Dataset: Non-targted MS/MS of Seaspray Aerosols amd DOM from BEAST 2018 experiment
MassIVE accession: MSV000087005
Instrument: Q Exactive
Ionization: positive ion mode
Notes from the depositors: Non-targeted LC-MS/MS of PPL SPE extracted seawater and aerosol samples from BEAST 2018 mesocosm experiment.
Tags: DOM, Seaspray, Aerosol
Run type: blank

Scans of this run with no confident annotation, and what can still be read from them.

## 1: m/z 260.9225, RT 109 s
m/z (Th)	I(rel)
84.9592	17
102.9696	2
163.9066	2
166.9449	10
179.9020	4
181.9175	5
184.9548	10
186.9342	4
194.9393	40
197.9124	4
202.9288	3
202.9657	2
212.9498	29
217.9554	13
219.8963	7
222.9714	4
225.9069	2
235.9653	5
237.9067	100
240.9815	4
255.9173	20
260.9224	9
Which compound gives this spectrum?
Likely inorganic or metal-containing ion.

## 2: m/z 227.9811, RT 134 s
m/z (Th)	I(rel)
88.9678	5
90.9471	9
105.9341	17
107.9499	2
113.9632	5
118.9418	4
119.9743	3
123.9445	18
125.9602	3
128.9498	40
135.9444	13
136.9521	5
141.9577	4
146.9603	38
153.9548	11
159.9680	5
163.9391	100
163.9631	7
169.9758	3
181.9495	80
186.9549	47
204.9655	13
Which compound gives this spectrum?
Likely inorganic or metal-containing ion.

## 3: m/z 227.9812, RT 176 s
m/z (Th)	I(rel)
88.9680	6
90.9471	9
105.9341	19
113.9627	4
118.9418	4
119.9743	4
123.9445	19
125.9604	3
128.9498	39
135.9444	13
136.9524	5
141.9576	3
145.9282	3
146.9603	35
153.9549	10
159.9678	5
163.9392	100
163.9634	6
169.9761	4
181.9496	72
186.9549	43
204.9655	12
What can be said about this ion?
Likely inorganic or metal-containing ion.

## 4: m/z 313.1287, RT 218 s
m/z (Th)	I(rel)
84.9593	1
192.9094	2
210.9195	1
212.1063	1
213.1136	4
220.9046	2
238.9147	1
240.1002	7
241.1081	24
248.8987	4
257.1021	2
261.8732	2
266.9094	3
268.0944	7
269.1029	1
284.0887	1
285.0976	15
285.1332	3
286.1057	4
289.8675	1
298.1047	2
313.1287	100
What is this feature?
Neutral losses: CO to 285.1332, C2H4 to 285.0976. Formula: undetermined. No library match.

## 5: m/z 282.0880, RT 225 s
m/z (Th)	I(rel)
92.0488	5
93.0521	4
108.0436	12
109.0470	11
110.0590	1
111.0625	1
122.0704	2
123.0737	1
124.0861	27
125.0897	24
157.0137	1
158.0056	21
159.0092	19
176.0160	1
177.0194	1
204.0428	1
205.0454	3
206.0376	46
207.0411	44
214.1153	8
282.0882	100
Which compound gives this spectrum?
Formula: undetermined. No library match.

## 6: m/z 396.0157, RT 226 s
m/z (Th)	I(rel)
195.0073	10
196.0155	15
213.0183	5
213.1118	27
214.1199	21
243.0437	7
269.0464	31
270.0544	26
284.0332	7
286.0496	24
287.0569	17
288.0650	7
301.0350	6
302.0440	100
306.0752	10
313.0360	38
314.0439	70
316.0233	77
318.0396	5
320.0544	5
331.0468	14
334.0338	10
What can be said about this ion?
Formula candidates: C14H15NNaO7S2+ 0.08; C13H16Cl2N3O5S+ 0.08. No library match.

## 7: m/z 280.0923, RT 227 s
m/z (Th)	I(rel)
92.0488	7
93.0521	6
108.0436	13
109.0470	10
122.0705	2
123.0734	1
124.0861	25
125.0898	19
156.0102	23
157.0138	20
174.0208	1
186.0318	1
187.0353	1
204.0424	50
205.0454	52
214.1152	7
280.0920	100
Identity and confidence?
Formula: undetermined. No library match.

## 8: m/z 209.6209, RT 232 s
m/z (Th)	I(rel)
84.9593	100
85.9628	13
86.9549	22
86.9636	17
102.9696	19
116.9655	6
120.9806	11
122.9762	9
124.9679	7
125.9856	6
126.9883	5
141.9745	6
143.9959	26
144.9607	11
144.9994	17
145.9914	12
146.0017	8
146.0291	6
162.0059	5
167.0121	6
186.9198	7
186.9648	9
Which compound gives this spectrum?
Likely inorganic or metal-containing ion.

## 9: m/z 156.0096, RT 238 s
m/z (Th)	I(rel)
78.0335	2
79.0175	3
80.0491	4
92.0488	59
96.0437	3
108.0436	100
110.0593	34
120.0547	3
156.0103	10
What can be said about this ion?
Formula: undetermined. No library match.

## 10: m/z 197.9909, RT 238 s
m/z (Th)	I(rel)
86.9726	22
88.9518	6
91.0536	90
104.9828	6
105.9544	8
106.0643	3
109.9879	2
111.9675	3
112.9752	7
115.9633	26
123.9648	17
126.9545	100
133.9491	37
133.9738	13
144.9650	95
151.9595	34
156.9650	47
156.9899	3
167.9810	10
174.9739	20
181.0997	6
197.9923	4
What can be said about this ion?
Likely inorganic or metal-containing ion.

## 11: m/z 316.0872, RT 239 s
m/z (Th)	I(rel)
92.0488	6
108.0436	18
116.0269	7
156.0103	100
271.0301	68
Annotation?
Neutral losses: C2H7N to 271.0301. Formula: undetermined. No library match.

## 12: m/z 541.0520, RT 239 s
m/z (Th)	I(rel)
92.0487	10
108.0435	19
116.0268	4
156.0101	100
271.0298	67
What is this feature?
Possibly a dimer of the ion at 271.0298. Formula: undetermined. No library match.

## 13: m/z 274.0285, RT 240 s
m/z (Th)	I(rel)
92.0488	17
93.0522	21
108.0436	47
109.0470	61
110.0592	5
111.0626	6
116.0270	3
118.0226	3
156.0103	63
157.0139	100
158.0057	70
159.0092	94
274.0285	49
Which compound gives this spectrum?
Formula: undetermined. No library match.

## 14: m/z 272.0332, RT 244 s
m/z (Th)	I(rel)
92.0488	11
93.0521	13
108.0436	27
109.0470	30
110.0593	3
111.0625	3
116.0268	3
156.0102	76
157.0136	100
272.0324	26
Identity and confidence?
[M+H]+ of C9H10N4O2S2, probably sulfamethizole, Cc1nnc(NS(=O)(=O)c2ccc(N)cc2)s1. Class: Benzene and substituted derivatives. What was isolated is the M+1 isotope of that ion.

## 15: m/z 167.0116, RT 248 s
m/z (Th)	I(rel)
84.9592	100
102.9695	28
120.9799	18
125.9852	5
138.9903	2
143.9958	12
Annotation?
Likely inorganic or metal-containing ion.

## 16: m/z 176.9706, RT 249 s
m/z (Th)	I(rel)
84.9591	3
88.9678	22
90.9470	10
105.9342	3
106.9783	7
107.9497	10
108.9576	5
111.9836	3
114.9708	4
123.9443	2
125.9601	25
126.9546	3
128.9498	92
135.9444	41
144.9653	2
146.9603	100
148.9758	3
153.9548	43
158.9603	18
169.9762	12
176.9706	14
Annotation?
Likely inorganic or metal-containing ion.

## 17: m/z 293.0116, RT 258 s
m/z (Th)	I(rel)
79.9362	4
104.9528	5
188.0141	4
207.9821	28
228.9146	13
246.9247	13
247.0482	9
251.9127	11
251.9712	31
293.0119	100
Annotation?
The ion is C9H10N4NaO2S2+. Another ion of the same compound would help confirm this.

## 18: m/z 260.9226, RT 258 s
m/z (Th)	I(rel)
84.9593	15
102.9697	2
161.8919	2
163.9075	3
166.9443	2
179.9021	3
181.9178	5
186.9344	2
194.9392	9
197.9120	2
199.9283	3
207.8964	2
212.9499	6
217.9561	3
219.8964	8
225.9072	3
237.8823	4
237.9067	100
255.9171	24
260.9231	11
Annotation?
Likely inorganic or metal-containing ion.

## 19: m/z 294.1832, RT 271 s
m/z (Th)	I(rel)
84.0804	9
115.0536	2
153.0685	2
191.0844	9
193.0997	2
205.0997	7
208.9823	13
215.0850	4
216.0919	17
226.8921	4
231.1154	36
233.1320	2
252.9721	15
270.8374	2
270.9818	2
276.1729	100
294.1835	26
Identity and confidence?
[M+H]+ of C20H23NO, probably E-10-Hydroxyamitriptyline, CN(C)CCC=C1c2ccccc2CC(O)c2ccccc21. Class: Dibenzocycloheptenes.
Possible structures for C20H23NO [M+H]+ (probability): E-10-Hydroxyamitriptyline, CN(C)CCC=C1c2ccccc2CC(O)c2ccccc21 73%; CN(C)CCCC1(O)C=c2ccccc2=Cc2ccccc21 4%; CN(C)CCCC1(O)c2ccccc2C=Cc2ccccc21 4%; not listed 19%
Annotated peaks: 294.1835: precursor; 276.1729: C20H22N+ (H2O lost); 231.1154: C18H15+ (C2H9NO lost); 216.0919: C17H12+•; 205.0997: C16H13+ (C4H11NO lost); 191.0844: C15H11+; 84.0804: C5H10N+

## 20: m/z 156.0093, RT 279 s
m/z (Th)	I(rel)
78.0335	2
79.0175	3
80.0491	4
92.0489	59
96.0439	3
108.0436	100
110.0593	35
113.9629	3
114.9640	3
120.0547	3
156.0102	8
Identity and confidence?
Formula: undetermined. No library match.

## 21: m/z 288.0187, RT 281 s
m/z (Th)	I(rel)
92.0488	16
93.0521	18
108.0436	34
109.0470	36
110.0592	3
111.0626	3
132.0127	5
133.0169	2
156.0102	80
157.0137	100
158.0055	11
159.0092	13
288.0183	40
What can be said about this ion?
The ion is C10H11ClN3O3S+.
Annotated peaks: 288.0183: precursor; 159.0092: C6H7O3S+; 156.0102: C6H6NO2S+; 108.0436: C6H6NO+; 92.0488: C6H6N+

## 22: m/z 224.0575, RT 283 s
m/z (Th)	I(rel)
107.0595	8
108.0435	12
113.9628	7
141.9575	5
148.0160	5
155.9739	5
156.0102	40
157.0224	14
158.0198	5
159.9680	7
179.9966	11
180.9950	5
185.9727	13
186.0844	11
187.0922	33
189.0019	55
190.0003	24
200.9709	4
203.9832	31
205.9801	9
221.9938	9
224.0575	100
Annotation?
Formula: undetermined. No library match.
